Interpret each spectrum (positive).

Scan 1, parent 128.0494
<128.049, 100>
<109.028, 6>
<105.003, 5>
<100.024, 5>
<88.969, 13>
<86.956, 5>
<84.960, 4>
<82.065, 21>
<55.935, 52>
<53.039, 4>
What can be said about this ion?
Ion formula C9H6N+; adduct and structure open. Another ion of the same compound would help confirm this. Retention 2.3 min.

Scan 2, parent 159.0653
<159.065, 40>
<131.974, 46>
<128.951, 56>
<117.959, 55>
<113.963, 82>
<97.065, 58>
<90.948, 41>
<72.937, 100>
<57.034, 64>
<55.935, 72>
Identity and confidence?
Tentative composition C7H11O4+. A better scan would help confirm this. Much of the strong signal is not assigned to this ion. Retention 2.1 min.

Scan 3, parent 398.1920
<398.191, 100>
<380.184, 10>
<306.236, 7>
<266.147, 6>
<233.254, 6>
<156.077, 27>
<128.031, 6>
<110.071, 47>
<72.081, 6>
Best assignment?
Likely formula C18H27N3O7 ([M+H]+, ion C18H28N3O7+). A better scan would help confirm this. Retention 2.0 min.
Peak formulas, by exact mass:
- 398.191 C18H28N3O7+ (precursor)
- 156.077 C6H10N3O2+
- 110.071 C5H8N3+
- 72.081 C4H10N+

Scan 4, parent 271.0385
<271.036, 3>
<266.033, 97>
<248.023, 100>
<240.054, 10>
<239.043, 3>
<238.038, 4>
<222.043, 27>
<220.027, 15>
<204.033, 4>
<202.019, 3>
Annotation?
Reads as metal adduct ion. Retention 2.4 min.

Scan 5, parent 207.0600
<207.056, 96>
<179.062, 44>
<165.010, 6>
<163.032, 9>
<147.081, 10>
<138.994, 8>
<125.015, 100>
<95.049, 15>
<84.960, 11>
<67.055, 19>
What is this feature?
Low-mass fragments fit 95.049 C6H7O+, 67.055 C5H7+. Retention 2.5 min.

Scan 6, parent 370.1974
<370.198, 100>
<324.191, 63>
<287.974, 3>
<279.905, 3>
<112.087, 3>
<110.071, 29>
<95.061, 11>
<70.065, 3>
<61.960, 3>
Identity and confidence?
Likely formula C17H27N3O6 ([M+H]+, ion C17H28N3O6+). Retention 2.1 min.
Peak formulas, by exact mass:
- 370.198 C17H28N3O6+ (precursor)
- 324.191 C16H26N3O4+ loss of CH2O2
- 112.087 C5H10N3+
- 110.071 C5H8N3+
- 95.061 C5H7N2+
- 70.065 C4H8N+
Structure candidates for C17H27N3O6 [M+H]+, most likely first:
- O=C(O)CCCCCCCCC(O)C(=O)NC(Cc1cnc[nH]1)C(=O)O (in silico), p=9%
- O=C(O)CCCCCCCC(O)CC(=O)NC(Cc1cnc[nH]1)C(=O)O (in silico), p=5%
- none of these, p=86%

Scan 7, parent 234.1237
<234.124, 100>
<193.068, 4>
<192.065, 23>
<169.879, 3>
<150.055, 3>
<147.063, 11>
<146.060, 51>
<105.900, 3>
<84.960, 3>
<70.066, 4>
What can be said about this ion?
Tentative composition C12H16N3O2+. A better scan would help confirm this. Retention 2.3 min.
Peak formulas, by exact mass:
- 234.124 C12H16N3O2+ (precursor)
- 150.055 C8H8NO2+ loss of C4H8N2
- 146.060 C9H8NO+ loss of C3H8N2O
- 70.066 C4H8N+

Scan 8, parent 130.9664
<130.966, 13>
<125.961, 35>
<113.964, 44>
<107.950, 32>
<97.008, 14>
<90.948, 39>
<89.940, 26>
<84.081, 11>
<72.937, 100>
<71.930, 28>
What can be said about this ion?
Reads as inorganic or metal-containing ion. Retention 2.1 min.

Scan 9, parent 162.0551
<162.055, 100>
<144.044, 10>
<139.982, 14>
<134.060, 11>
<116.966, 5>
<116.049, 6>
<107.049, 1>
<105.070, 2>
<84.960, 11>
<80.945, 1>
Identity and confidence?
Tentative composition C9H8NO2+. May be an in-source fragment. Retention 2.1 min.

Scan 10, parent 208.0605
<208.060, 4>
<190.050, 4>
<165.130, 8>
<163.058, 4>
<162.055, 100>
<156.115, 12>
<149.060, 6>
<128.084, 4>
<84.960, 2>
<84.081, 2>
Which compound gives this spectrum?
Likely formula C10H9NO4 ([M+H]+, ion C10H10NO4+). Retention 2.0 min.
Peak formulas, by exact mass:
- 208.060 C10H10NO4+ (precursor)
- 162.055 C9H8NO2+ loss of CH2O2
- 149.060 C9H9O2+ loss of CHNO2
Structure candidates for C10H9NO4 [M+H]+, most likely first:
- 2-(6-hydroxy-2-oxo-1,3-dihydroindol-3-yl)acetic acid, O=C(O)CC1C(=O)Nc2cc(O)ccc21, p=5%
- 2-(5,6-dihydroxy-1H-indol-3-yl)acetic acid, O=C(O)Cc1c[nH]c2cc(O)c(O)cc12, p=4%
- JS-1, O=C(O)C1Cc2cc(O)c(O)cc2C=N1, p=3%
- none of these, p=88%

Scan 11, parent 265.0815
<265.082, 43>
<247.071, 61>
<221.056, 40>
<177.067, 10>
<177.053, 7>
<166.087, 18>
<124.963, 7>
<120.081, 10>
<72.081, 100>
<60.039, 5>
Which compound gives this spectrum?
Tentative composition C12H13N2O5+. Retention 2.0 min.
Peak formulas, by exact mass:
- 265.082 C12H13N2O5+ (precursor)
- 247.071 C12H11N2O4+ loss of H2O
- 221.056 C10H9N2O4+ loss of C2H4O
- 177.067 C9H9N2O2+ loss of C3H4O3
- 166.087 C9H12NO2+ loss of C3HNO3
- 120.081 C8H10N+

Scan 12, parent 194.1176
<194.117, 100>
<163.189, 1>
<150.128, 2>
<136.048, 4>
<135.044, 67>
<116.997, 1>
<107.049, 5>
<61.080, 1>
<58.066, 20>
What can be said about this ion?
[M]+ of C11H16NO2; a weak lead is (4-carboxyphenyl)methyl-trimethylazanium, C[N+](C)(C)Cc1ccc(C(=O)O)cc1 or something close to it. Retention 2.1 min.
Peak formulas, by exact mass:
- 194.117 C11H16NO2+ (precursor)
- 135.044 C8H7O2+ loss of C3H9N
- 107.049 C7H7O+ loss of C4H9NO
- 58.066 C3H8N+
Structure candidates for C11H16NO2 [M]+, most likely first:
- (4-carboxyphenyl)methyl-trimethylazanium, C[N+](C)(C)Cc1ccc(C(=O)O)cc1, p=50%
- (3-carboxyphenyl)methyl-trimethylazanium, C[N+](C)(C)Cc1cccc(C(=O)O)c1, p=6%
- none of these, p=44%

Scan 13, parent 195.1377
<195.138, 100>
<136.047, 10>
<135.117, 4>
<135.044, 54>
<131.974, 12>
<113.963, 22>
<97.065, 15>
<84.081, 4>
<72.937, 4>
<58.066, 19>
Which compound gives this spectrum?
Likely formula C12H18O2 ([M+H]+, ion C12H19O2+). Retention 2.4 min.

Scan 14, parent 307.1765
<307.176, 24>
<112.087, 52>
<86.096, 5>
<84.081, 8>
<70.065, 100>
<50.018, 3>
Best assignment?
Ranked ion formulas (unconfirmed): C15H23N4O3+ (93% of fragment height). If right, neutral C15H22N4O3, [M+H]+. Under C15H23N4O3+: fragment formulas: 112.087 C5H10N3+, 86.096 C5H12N+, 84.081 C5H10N+, 70.065 C4H8N+. Retention 2.1 min.

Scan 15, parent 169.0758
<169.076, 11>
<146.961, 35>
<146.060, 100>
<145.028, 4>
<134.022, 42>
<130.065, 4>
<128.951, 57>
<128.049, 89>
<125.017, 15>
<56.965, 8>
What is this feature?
Reads as calcium adduct ion (CaC5H13N4+). Retention 2.4 min.

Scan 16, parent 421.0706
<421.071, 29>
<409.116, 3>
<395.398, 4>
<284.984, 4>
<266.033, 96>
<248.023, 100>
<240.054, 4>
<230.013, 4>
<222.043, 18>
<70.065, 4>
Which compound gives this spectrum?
Ranked ion formulas (unconfirmed): C18H17N2O8S+ (85% of fragment height). Retention 2.4 min.

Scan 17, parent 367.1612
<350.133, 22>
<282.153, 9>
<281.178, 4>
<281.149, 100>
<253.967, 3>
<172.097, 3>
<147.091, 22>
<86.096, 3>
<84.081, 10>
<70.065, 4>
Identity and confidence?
Tentative composition C16H23N4O6+. A better scan would help confirm this. Retention 2.2 min.
Peak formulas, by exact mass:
- 350.133 C16H20N3O6+ loss of NH3
- 281.149 C14H21N2O4+ loss of C2H2N2O2
- 147.091 C9H11N2+
- 84.081 C5H10N+

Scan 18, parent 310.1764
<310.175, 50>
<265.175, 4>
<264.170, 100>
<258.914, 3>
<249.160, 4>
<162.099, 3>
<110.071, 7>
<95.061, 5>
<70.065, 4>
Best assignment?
Likely formula C15H23N3O4 ([M+H]+, ion C15H24N3O4+). Retention 2.2 min.
Peak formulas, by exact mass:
- 310.175 C15H24N3O4+ (precursor)
- 264.170 C14H22N3O2+ loss of CH2O2
- 110.071 C5H8N3+
- 95.061 C5H7N2+
Structure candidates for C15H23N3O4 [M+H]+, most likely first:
- CC(=O)CCCCCCC(=O)NC(Cc1cnc[nH]1)C(=O)O (in silico), p=7%
- CCCCCCCC(=O)C(=O)NC(Cc1cnc[nH]1)C(=O)O (in silico), p=5%
- O=CCCCCCCCC(=O)NC(Cc1cnc[nH]1)C(=O)O (in silico), p=5%
- none of these, p=83%

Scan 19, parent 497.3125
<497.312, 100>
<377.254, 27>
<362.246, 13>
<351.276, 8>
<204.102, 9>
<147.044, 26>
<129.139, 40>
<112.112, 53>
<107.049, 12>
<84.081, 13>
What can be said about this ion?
Likely formula C28H40N4O4 ([M+H]+, ion C28H41N4O4+). Retention 2.2 min.
Peak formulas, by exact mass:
- 497.312 C28H41N4O4+ (precursor)
- 377.254 C20H33N4O3+
- 204.102 C12H14NO2+
- 147.044 C9H7O2+
- 129.139 C7H17N2+
- 112.112 C7H14N+
- 107.049 C7H7O+
- 84.081 C5H10N+
Structure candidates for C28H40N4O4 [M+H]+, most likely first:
- O=C1CC(c2ccc(O)cc2)NCCCNCCCCN(C(=O)CCc2ccc(O)cc2)CCCN1 (in silico), p=20%
- none of these, p=80%

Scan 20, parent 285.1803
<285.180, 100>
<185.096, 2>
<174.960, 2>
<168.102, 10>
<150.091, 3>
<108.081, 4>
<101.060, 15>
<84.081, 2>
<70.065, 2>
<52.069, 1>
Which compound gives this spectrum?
Tentative composition C14H25N2O4+. Retention 2.3 min.
Peak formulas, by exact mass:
- 285.180 C14H25N2O4+ (precursor)
- 185.096 C13H13O+
- 168.102 C9H14NO2+
- 150.091 C9H12NO+
- 108.081 C7H10N+
- 101.060 C5H9O2+
- 84.081 C5H10N+
- 70.065 C4H8N+
Structure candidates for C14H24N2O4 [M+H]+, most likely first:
- O=C(O)CCCCN=CCCC=NCCCCC(=O)O (in silico), p=13%
- none of these, p=87%

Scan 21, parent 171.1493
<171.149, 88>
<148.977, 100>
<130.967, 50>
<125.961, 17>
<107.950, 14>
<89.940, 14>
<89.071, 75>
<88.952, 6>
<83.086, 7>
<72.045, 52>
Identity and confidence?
Tentative composition C9H19N2O+. Retention 2.2 min.

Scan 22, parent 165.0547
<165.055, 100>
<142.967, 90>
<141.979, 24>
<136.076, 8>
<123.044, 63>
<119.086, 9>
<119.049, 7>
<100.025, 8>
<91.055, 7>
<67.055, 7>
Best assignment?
Ion formula C9H9O3+; adduct and structure open. Retention 2.2 min.

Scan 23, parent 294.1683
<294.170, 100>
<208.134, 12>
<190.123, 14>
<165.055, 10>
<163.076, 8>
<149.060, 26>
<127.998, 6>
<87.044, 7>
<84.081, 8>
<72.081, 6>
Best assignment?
Tentative composition C16H24NO4+. A better scan would help confirm this. Retention 2.4 min.
Peak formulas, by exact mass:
- 294.170 C16H24NO4+ (precursor)
- 208.134 C12H18NO2+ loss of C4H6O2
- 190.123 C12H16NO+
- 165.055 C9H9O3+
- 163.076 C10H11O2+
- 149.060 C9H9O2+
- 127.998 C4H2NO4+
- 87.044 C4H7O2+
- 84.081 C5H10N+
- 72.081 C4H10N+

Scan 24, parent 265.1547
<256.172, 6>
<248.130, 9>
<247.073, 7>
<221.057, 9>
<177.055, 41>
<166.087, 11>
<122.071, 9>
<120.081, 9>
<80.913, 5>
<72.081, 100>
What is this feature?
[M+H]+ of C14H20N2O3; a weak lead is Valylphenylalanine, CC(C)C(N)C(=O)NC(Cc1ccccc1)C(=O)O or something close to it. Class: Carboxylic acids and derivatives. Retention 1.9 min.
Peak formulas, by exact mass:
- 177.055 C10H9O3+ loss of C4H12N2
- 166.087 C9H12NO2+ loss of C5H9NO
- 120.081 C8H10N+
- 72.081 C4H10N+
Structure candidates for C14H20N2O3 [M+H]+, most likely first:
- Valylphenylalanine, CC(C)C(N)C(=O)NC(Cc1ccccc1)C(=O)O, p=50%
- none of these, p=50%

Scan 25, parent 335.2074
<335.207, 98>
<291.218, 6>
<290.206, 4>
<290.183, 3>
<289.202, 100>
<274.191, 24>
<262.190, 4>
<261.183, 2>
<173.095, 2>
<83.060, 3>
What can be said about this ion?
Losses from the precursor: CH2O2 to 289.202. Ranked ion formulas (unconfirmed): C17H27N4O3+ (78% of fragment height); C16H31O7+ (43% of fragment height). If right, neutral C17H26N4O3, [M+H]+. Under C17H27N4O3+: assigned ions: 291.218 C16H27N4O+, 289.202 C16H25N4O+, 274.191 C16H24N3O+. Retention 2.3 min.

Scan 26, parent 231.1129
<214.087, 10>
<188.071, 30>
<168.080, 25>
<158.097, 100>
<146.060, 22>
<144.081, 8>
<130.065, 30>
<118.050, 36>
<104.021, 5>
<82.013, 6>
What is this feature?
[M+H]+ of C13H14N2O2, probably Tetrahydroharman-3-carboxylic acid, CC1NC(C(=O)O)Cc2c1[nH]c1ccccc21. Retention 1.9 min.
Peak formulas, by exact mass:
- 214.087 C13H12NO2+ loss of NH3
- 188.071 C11H10NO2+ loss of C2H5N
- 168.080 C12H10N+ loss of CH5NO2
- 158.097 C11H12N+ loss of C2H3NO2
- 146.060 C9H8NO+ loss of C4H7NO
- 144.081 C10H10N+ loss of C3H5NO2
- 130.065 C9H8N+ indolylmethyl (quinolinium)
Structure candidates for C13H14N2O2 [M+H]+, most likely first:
- Tetrahydroharman-3-carboxylic acid, CC1NC(C(=O)O)Cc2c1[nH]c1ccccc21, p=86%
- none of these, p=14%

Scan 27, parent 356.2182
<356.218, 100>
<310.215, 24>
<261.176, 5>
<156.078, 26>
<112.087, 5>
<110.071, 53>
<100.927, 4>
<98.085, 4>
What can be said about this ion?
Tentative composition C17H30N3O5+. Class: Carboxylic acids and derivatives. A better scan would help confirm this. Retention 2.0 min.
Peak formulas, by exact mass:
- 356.218 C17H30N3O5+ (precursor)
- 156.078 C6H10N3O2+
- 112.087 C5H10N3+
- 110.071 C5H8N3+

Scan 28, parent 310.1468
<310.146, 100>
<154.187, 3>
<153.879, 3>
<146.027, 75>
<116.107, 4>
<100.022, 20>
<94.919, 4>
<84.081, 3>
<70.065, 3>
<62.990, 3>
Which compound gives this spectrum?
Tentative composition C16H24NO3S+. A better scan would help confirm this. Retention 1.9 min.
Peak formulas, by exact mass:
- 310.146 C16H24NO3S+ (precursor)
- 146.027 C5H8NO2S+
- 116.107 C6H14NO+
- 100.022 C4H6NS+
- 84.081 C5H10N+
- 70.065 C4H8N+
Structure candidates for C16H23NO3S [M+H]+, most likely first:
- CCC(C)(C)c1ccc(OCC2NC(C(=O)O)CS2)cc1, p=25%
- Cc1ccc(C(C)(C)C)c(OCC2NC(C(=O)O)CS2)c1, p=4%
- none of these, p=71%

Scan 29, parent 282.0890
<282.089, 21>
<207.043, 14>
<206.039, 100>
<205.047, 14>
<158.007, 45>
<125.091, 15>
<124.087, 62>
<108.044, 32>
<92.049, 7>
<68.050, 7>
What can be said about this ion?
Low-mass fragments fit 124.087 C6H10N3+, 108.044 C6H6NO+, 92.049 C6H6N+, 68.050 C4H6N+. Retention 2.3 min.

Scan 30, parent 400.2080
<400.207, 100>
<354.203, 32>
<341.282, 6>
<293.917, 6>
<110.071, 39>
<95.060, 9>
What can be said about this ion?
Likely formula C18H29N3O7 ([M+H]+, ion C18H30N3O7+). A better scan would help confirm this. Retention 1.9 min.
Peak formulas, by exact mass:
- 400.207 C18H30N3O7+ (precursor)
- 354.203 C17H28N3O5+ loss of CH2O2
- 110.071 C5H8N3+
- 95.060 C5H7N2+
Structure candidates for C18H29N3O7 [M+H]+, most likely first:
- O=C(CCCCCCCC(=O)OCC(O)CO)NC(Cc1cnc[nH]1)C(=O)O (in silico), p=9%
- CCC(CO)(CO)COC(=O)CCCCC(=O)NC(Cc1cnc[nH]1)C(=O)O (in silico), p=3%
- none of these, p=88%

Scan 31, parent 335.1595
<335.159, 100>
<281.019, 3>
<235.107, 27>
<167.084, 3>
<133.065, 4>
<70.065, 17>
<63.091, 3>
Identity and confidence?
Likely formula C17H22N2O5 ([M+H]+, ion C17H23N2O5+). Retention 2.4 min.
Peak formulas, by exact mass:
- 335.159 C17H23N2O5+ (precursor)
- 235.107 C12H15N2O3+
- 133.065 C9H9O+
- 70.065 C4H8N+
Structure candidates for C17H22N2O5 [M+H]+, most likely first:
- CC(C)(C)OC(=O)N1CCCC1C(=O)Nc1ccc2c(c1)OCO2, p=6%
- CC(C)(C)OC(=O)N1CCCC1C(=O)Nc1ccc(C(=O)O)cc1, p=4%
- none of these, p=90%

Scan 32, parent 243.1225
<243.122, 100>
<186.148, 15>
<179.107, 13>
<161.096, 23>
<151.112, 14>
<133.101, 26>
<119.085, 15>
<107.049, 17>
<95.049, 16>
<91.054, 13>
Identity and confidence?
Losses from the precursor: CH2O2 + H2O to 179.107. Low-mass fragments fit 151.112 C10H15O+, 133.101 C10H13+, 119.085 C9H11+, 107.049 C7H7O+, 95.049 C6H7O+, 91.054 C7H7+. Often a marker: 91.054 (benzyl or tropylium); isomers are possible. Retention 2.4 min.

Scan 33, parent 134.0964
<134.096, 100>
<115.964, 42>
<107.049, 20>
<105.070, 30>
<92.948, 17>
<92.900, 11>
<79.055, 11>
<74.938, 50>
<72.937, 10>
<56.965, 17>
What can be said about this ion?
Ion formula C9H12N+; adduct and structure open. May be an in-source fragment. Retention 1.9 min.

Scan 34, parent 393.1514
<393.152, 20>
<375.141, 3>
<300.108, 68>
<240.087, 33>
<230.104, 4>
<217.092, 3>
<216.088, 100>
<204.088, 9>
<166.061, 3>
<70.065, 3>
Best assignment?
Tentatively COC(=O)NC(C(=O)OC)C(O)Cc1c(C)nc2n(C)c3nc[nH]c3c(=O)n12 (C16H20N6O6, [M+H]+). Retention 2.4 min.
Peak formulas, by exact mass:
- 393.152 C16H21N6O6+ (precursor)
- 300.108 C14H14N5O3+ loss of C2H7NO3
- 230.104 C11H12N5O+
- 216.088 C10H10N5O+
- 204.088 C9H10N5O+
Structure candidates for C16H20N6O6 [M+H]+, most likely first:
- COC(=O)NC(C(=O)OC)C(O)Cc1c(C)nc2n(C)c3nc[nH]c3c(=O)n12, p=66%
- COC(=O)NC(CC(O)c1c(C)nc2n(C)c3nc[nH]c3c(=O)n12)C(=O)OC (in silico), p=3%
- none of these, p=31%

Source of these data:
Organism: Mus musculus
MS platform: Q Exactive
Preparation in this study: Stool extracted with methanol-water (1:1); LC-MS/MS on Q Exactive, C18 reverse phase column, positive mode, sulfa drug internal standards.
Sample: time: surgery; treatment: MV; method: C18 reverse phase, positive mode, Q Exactive; material: stool; latitude and longitude as deposited: 42.06 N, 87.67 W; strain: C57BL/6N; extract: methanol-water (1:1); sleep: sleep deprivation
Dataset: ONR Primary - Stool
Keywords: sleep, GNPS, ONR, Stool, Metabolomics
Repository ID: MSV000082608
